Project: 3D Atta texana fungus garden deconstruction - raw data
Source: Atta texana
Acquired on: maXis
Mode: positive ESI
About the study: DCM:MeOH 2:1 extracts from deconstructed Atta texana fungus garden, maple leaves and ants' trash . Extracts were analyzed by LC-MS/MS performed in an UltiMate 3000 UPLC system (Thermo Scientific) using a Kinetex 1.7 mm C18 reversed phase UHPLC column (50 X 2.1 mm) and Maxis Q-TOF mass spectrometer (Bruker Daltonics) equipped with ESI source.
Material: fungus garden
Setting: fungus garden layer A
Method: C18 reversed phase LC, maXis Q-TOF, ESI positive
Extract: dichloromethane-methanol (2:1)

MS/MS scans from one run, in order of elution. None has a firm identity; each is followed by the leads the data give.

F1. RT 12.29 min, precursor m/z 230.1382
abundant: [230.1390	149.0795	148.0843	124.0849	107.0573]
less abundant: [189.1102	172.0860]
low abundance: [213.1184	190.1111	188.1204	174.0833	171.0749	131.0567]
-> Composition C12H16N5+; not identified further. This scan alone may not settle the call. Some main peaks are unassigned, so the spectrum may be mixed.

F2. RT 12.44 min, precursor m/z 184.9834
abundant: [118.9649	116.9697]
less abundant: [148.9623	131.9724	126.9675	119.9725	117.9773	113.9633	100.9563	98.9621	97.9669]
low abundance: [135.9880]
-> Likely inorganic or metal-containing ion.

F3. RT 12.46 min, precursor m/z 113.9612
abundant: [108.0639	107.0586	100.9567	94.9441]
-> Likely inorganic or metal-containing ion. This scan alone may not settle the call.

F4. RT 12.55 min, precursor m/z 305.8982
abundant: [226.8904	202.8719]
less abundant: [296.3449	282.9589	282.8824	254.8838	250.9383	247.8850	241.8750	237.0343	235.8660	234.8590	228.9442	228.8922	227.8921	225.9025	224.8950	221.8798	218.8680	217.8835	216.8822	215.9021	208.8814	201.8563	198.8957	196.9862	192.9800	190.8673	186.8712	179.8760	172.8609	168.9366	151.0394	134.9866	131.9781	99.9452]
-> Likely inorganic or metal-containing ion.

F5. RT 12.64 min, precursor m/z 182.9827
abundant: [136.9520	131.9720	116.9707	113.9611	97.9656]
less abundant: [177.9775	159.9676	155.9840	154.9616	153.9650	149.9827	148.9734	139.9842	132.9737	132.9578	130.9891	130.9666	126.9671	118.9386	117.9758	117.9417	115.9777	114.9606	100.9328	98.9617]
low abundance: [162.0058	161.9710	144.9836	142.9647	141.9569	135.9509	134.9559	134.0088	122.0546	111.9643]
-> Likely inorganic or metal-containing ion.
